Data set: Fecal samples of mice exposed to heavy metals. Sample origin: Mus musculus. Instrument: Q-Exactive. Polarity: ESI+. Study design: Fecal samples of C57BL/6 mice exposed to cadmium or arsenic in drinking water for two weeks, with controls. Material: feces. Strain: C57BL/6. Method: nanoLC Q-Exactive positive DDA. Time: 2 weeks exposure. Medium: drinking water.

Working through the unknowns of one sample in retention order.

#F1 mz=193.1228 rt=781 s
- 81.0707, 5 <C6H9+>
- 91.0550, 5 <C7H7+>
- 93.0706, 5 <C7H9+>
- 95.0863, 18 <C7H11+>
- 105.0705, 9 <C8H9+>
- 107.0863, 6 <C8H11+>
- 109.1018, 24 <C8H13+>
- 111.0446, 4 <C6H7O2+>
- 119.0861, 30 <C9H11+>
- 121.1017, 6 <C9H13+>
- 133.1017, 49 <C10H13+>
- 135.1173, 17 <C10H15+>
- 137.0966, 11 <C9H13O+>
- 147.1172, 14 <C11H15+>
- 151.1123, 5 <C10H15O+>
- 151.1486, 4
- 175.1140, 7
- 175.1487, 100
- 193.1230, 13 <C12H17O2+ (precursor)>
-> Composition C12H17O2+; not identified further.

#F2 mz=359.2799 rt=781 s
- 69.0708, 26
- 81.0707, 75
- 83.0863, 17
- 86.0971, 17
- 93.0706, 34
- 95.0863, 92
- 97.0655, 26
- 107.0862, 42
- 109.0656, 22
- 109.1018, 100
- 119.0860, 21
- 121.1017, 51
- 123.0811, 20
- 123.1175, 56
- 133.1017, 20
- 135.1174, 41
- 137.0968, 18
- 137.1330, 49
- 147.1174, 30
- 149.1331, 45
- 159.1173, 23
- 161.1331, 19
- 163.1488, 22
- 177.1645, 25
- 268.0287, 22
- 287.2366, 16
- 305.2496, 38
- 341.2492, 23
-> Precursor loses 3 H2O to 305.2496. By mass alone: 159.1173 C12H15+, 149.1331 C11H17+, 147.1174 C11H15+, 137.1330 C10H17+, 137.0968 C9H13O+, 135.1174 C10H15+, 133.1017 C10H13+, 123.1175 C9H15+, 123.0811 C8H11O+, 121.1017 C9H13+, 119.0860 C9H11+, 109.1018 C8H13+, 109.0656 C7H9O+, 107.0862 C8H11+, 97.0655 C6H9O+, 95.0863 C7H11+, 93.0706 C7H9+, 86.0971 C5H12N+, 83.0863 C6H11+, 81.0707 C6H9+, 69.0708 C5H9+. Possible markers: 86.0971 (leucine or isoleucine immonium).

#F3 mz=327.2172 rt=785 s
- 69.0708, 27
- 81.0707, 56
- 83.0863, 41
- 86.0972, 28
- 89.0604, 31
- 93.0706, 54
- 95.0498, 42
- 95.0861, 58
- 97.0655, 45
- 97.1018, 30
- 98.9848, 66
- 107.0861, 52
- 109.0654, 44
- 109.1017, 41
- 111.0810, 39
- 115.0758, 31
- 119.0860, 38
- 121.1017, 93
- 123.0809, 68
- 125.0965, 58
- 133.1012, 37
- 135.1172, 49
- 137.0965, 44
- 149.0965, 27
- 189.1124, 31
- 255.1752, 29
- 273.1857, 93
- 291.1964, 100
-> Precursor loses 2 H2O to 291.1964, 3 H2O to 273.1857. By mass alone: 135.1172 C10H15+, 133.1012 C10H13+, 121.1017 C9H13+, 119.0860 C9H11+, 115.0758 C6H11O2+, 111.0810 C7H11O+, 109.1017 C8H13+, 109.0654 C7H9O+, 107.0861 C8H11+, 97.1018 C7H13+, 97.0655 C6H9O+, 95.0861 C7H11+, 95.0498 C6H7O+, 93.0706 C7H9+, 89.0604 C4H9O2+, 86.0972 C5H12N+, 83.0863 C6H11+, 81.0707 C6H9+, 69.0708 C5H9+. Possible markers: 89.0604 (polyethylene glycol unit), 86.0972 (leucine or isoleucine immonium).

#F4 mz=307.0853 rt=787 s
- 69.0708, 21 <C5H9+>
- 71.0500, 17 <C4H7O+>
- 79.0550, 14 <C6H7+>
- 81.0707, 23 <C6H9+>
- 85.0656, 50 <C5H9O+>
- 93.0706, 30 <C7H9+>
- 95.0498, 100 <C6H7O+>
- 95.0863, 27 <C7H11+>
- 97.0655, 13 <C6H9O+>
- 105.0704, 19 <C8H9+>
- 107.0861, 28 <C8H11+>
- 109.0654, 25 <C7H9O+>
- 109.1018, 26 <C8H13+>
- 119.0860, 21 <C9H11+>
- 121.0653, 15 <C8H9O+>
- 121.1017, 28 <C9H13+>
- 123.1173, 15 <C9H15+>
- 131.0860, 77 <C10H11+>
- 133.1016, 20 <C10H13+>
- 135.1171, 18 <C10H15+>
- 145.1016, 43 <C11H13+>
- 147.1173, 17 <C11H15+>
- 149.0965, 61 <C10H13O+>
- 163.1121, 29 <C11H15O+>
- 167.1071, 22 <C10H15O2+>
- 173.0966, 13
- 191.1072, 55
- 209.1179, 43 <C12H17O3+>
-> Tentative composition C12H19O7S+.
Possible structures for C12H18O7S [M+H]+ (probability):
Sulfo jasmonate, O=C(O)CC1CCC(=O)C1CC=CCCOS(=O)(=O)O, p=0.24
CC(C=CCC1C(=O)CCC1CC(=O)O)OS(=O)(=O)O, p=0.06
other, p=0.70

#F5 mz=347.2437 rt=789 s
- 67.0552, 16 <C5H7+>
- 81.0707, 36 <C6H9+>
- 83.0863, 14 <C6H11+>
- 93.0706, 22 <C7H9+>
- 95.0863, 43 <C7H11+>
- 97.0656, 19 <C6H9O+>
- 105.0706, 13 <C8H9+>
- 107.0862, 19 <C8H11+>
- 109.1018, 34 <C8H13+>
- 119.0862, 16 <C9H11+>
- 121.1018, 26 <C9H13+>
- 123.0810, 17 <C8H11O+>
- 131.0860, 17 <C10H11+>
- 133.1017, 25 <C10H13+>
- 135.1173, 15 <C10H15+>
- 137.0966, 14 <C9H13O+>
- 145.1016, 21 <C11H13+>
- 147.1173, 20 <C11H15+>
- 149.0966, 18 <C10H13O+>
- 155.1072, 44 <C9H15O2+>
- 159.1173, 15 <C12H15+>
- 163.1124, 14 <C11H15O+>
- 173.1332, 15 <C13H17+>
- 177.1279, 14 <C12H17O+>
- 257.1906, 18 <C18H25O+>
- 275.2016, 100 <C18H27O2+>
- 283.1700, 14
- 293.2126, 53 <C18H29O3+>
-> Likely formula C18H34O6 ([M+H]+, ion C18H35O6+). Class: Fatty Acyls.
Possible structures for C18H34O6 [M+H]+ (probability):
Phloionic acid, O=C(O)CCCCCCCC(O)C(O)CCCCCCCC(=O)O, p=0.30
other, p=0.70

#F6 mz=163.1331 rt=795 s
- 55.0552, 36 <C4H7+>
- 57.0345, 6 <C3H5O+>
- 57.0709, 69 <C4H9+>
- 69.0343, 6 <C4H5O+>
- 71.0500, 8 <C4H7O+>
- 73.0656, 10 <C4H9O+>
- 79.0552, 10 <C6H7+>
- 81.0706, 17 <C6H9+>
- 83.0863, 16 <C6H11+>
- 89.0605, 100 <C4H9O2+>
- 91.0549, 9
- 93.0706, 24 <C7H9+>
- 101.0969, 27 <C6H13O+>
- 105.0706, 18
- 107.0499, 7
- 107.0710, 29 <C4H11O3+>
- 107.0862, 33
- 109.0654, 6
- 117.0704, 22
- 119.0863, 8
- 121.0653, 42
- 121.1018, 22
- 127.0757, 13
- 131.0496, 6
- 135.0812, 10
- 135.1175, 10
- 145.0652, 19
- 145.1017, 28
-> Likely formula C8H18O3 ([M+H]+, ion C8H19O3+).
Possible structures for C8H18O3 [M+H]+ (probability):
CC(O)CCOCCC(C)O, p=0.12
other, p=0.88

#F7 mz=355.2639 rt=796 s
- 81.0707, 65 <C6H9+>
- 93.0705, 31 <C7H9+>
- 95.0862, 43 <C7H11+>
- 99.0448, 24 <C5H7O2+>
- 107.0861, 41 <C8H11+>
- 109.0654, 28 <C7H9O+>
- 109.1018, 44 <C8H13+>
- 111.0810, 27 <C7H11O+>
- 119.0860, 27 <C9H11+>
- 121.1017, 45 <C9H13+>
- 123.0809, 33 <C8H11O+>
- 123.1172, 32 <C9H15+>
- 127.0758, 25 <C7H11O2+>
- 127.1122, 37 <C8H15O+>
- 133.1016, 33 <C10H13+>
- 135.1173, 27 <C10H15+>
- 137.0965, 27 <C9H13O+>
- 145.1016, 38 <C11H13+>
- 147.1172, 37 <C11H15+>
- 153.0913, 27 <C9H13O2+>
- 155.1071, 45 <C9H15O2+>
- 159.1172, 58 <C12H15+>
- 161.1330, 28 <C12H17+>
- 173.1329, 31 <C13H17+>
- 277.2171, 43 <C18H29O2+>
- 301.2174, 31 <C20H29O2+>
- 319.2289, 35
- 355.2643, 100 <C24H35O2+ (precursor)>
-> Tentative composition C24H35O2+.

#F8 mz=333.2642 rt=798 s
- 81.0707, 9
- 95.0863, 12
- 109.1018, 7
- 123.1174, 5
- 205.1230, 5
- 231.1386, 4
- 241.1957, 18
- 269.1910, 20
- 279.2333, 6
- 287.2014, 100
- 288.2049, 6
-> Likely formula C18H36O5 ([M+H]+, ion C18H37O5+). Much of the strong signal is not assigned to this ion.
